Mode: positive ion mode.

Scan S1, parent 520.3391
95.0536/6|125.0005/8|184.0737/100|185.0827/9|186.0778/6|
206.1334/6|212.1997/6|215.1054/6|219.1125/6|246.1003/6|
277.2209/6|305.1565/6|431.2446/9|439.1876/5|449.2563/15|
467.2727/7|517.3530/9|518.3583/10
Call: Peaks explained: 215.1054 C14H15O2+, 212.1997 C13H26NO+, 184.0737 C5H15NO4P+, 125.0005 C2H6O4P+. A weak lead: LPC 18:2, C26H50NO7P, [M+H]+. Estimated probability 0.59. tR 6.3 min.

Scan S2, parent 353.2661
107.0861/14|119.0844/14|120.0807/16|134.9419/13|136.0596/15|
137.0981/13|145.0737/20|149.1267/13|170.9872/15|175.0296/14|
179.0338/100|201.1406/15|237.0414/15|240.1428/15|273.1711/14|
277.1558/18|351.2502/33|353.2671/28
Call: By mass alone: 120.0807 C8H10N+, 107.0861 C8H11+. Commonly read as 120.0807 (phenylalanine immonium), though other structures fit. tR 6.3 min.

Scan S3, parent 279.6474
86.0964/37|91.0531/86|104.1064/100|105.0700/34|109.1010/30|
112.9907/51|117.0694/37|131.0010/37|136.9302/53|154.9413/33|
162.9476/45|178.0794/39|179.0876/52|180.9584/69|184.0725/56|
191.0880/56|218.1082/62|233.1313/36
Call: Not annotated. tR 6.4 min.

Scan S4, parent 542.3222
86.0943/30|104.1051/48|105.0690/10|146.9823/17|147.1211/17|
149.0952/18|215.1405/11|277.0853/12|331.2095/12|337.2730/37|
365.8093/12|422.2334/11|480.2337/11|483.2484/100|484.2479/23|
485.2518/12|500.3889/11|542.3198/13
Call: Neutral losses: C3H9N to 483.2484. Best ion formula, uncertain: C26H50NNaO7P+. Another ion of the same compound would help confirm this. tR 6.4 min.

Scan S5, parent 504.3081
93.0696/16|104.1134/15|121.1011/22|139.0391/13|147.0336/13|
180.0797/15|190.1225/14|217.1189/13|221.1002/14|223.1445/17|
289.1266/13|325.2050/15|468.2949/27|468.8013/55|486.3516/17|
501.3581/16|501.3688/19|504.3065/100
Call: By mass alone: 139.0391 C7H7O3+, 121.1011 C9H13+, 93.0696 C7H9+. tR 6.5 min.

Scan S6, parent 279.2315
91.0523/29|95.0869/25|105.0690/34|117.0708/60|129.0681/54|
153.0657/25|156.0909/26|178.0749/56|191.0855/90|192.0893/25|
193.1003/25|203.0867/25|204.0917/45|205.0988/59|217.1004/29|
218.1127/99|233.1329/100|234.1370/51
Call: The ion is C18H31O2+. A better scan would help confirm this. Some main peaks are unassigned, so the spectrum may be mixed. tR 6.5 min.

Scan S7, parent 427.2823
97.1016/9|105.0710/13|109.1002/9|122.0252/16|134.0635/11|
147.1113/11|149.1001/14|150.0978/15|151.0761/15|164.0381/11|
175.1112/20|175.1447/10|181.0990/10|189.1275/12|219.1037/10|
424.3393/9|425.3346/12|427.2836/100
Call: Best ion formula, uncertain: C25H40NaO4+. Another ion of the same compound would help confirm this. tR 6.6 min.

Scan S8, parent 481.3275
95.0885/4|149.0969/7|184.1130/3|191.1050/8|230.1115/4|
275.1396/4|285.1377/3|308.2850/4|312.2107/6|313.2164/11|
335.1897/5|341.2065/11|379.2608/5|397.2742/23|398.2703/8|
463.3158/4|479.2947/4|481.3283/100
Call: Neutral losses: H2O to 463.3158. Best ion formula, uncertain: C26H45N2O6+. This spectrum alone may not be enough to confirm it. tR 6.6 min.

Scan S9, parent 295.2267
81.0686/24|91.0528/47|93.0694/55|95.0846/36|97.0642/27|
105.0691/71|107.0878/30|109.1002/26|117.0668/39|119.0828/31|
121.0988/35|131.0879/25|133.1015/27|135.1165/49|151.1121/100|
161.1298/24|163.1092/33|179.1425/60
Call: Fragment formulas: 179.1425 C12H19O+, 151.1121 C10H15O+, 135.1165 C10H15+, 105.0691 C8H9+, 95.0846 C7H11+, 93.0694 C7H9+. Ion C18H31O3+, likely [M+H]+ of C18H30O3; structure open. tR 6.8 min.

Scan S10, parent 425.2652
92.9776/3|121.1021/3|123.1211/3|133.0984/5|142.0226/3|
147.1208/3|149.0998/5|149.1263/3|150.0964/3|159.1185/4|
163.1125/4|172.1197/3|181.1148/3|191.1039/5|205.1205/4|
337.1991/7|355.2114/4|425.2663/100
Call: Best ion formula, uncertain: C25H38NaO4+. A better scan would help confirm this. tR 6.8 min.

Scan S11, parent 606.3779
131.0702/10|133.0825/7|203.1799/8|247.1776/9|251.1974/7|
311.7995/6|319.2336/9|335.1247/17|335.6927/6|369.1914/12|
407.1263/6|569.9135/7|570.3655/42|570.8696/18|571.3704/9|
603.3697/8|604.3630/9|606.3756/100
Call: No annotation. tR 6.9 min.

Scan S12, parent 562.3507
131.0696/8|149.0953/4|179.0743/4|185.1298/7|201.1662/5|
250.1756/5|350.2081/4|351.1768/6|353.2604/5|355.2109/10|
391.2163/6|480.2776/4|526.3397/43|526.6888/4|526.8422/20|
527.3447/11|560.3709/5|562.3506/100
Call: Best ion formula, uncertain: C28H53NO8P+. tR 6.9 min.

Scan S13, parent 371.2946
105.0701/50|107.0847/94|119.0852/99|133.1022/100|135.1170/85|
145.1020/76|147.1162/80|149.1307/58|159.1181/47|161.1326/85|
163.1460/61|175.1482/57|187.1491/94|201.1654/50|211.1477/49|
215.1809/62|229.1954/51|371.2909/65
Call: By mass alone: 135.1170 C10H15+, 119.0852 C9H11+, 107.0847 C8H11+. tR 7.0 min.

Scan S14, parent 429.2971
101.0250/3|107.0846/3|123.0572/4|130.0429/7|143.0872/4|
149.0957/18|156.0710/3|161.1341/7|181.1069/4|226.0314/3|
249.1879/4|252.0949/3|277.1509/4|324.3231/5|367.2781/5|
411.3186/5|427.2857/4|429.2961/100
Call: By mass alone: 107.0846 C8H11+. tR 7.0 min.

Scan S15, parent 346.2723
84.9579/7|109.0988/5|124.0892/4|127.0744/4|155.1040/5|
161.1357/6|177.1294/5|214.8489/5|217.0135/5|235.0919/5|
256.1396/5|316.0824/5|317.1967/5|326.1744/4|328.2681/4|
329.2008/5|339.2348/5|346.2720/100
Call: Best ion formula, uncertain: C20H37NNaO2+. A better scan would help confirm this. tR 7.2 min.

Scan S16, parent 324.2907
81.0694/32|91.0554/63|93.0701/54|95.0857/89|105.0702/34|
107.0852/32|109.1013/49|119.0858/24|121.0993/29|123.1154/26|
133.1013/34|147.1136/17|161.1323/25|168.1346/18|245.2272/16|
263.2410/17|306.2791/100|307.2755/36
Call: Neutral losses: H2O to 306.2791. Fragment formulas: 306.2791 C20H36NO+, 133.1013 C10H13+, 109.1013 C8H13+, 105.0702 C8H9+, 95.0857 C7H11+, 93.0701 C7H9+. Ion C20H38NO2+, likely [M+H]+ of C20H37NO2; structure open. Estimated probability 0.93. tR 7.2 min.

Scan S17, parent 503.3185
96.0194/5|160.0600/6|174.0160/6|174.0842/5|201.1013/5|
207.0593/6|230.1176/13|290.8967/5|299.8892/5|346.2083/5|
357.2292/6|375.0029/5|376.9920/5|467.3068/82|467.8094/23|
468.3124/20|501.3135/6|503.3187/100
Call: No annotation. tR 7.3 min.

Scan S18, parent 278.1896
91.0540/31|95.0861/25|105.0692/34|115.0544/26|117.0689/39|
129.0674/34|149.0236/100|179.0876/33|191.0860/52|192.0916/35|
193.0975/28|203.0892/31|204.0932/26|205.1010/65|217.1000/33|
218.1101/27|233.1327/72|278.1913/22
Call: Neutral losses: C2H7N to 233.1327. The ion is C20H24N+. Some main peaks are unassigned, so the spectrum may be mixed. tR 7.3 min.

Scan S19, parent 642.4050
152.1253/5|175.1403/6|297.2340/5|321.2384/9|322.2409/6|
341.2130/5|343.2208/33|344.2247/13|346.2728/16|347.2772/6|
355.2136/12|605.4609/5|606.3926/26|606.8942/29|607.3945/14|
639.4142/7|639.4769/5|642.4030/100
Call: No confident match or formula. tR 7.4 min.

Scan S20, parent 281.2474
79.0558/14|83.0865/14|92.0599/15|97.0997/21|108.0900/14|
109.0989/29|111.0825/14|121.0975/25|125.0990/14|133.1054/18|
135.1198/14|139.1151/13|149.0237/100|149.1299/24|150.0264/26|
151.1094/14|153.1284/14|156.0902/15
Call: Best ion formula, uncertain: C18H33O2+. Some main peaks are unassigned, so the spectrum may be mixed. tR 7.4 min.

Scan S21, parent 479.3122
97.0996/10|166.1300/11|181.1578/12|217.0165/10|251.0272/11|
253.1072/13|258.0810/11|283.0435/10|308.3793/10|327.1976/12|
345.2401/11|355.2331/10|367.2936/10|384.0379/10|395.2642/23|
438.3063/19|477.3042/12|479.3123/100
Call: Best ion formula, uncertain: C29H44NaO4+. A better scan would help confirm this. tR 7.6 min.

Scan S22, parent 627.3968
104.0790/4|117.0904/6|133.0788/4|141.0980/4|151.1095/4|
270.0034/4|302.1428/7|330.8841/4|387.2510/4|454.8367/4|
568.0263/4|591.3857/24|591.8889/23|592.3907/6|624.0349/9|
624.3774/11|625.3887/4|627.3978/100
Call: Unknown. tR 7.6 min.

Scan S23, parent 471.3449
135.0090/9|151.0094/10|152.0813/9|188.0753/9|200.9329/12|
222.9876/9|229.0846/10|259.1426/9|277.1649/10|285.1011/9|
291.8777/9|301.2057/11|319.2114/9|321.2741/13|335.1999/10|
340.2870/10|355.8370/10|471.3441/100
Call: Best ion formula, uncertain: C30H47O4+. A better scan would help confirm this. tR 7.8 min.

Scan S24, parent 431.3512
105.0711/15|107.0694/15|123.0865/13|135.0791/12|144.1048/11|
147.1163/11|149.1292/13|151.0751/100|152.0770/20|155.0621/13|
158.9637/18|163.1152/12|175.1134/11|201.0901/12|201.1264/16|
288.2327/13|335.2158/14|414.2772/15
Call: Main product ions: 201.1264 C14H17O+, 201.0901 C13H13O2+, 151.0751 C9H11O2+, 147.1163 C11H15+, 107.0694 C4H11O3+. Best ion formula, uncertain: C28H47O3+. Some main peaks are unassigned, so the spectrum may be mixed. tR 7.8 min.

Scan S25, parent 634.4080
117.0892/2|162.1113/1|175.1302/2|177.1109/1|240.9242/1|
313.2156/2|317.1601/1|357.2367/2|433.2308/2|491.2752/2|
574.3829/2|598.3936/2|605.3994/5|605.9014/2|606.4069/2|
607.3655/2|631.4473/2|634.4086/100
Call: No confident match or formula. tR 7.9 min.

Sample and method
Sample origin: Mus musculus
Instrument: maXis
Material: feces
Time: day after treatment: d11
Method: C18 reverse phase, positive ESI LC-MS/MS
Treatment stage: Post-treatment
Treatment: 6SL in drinking water
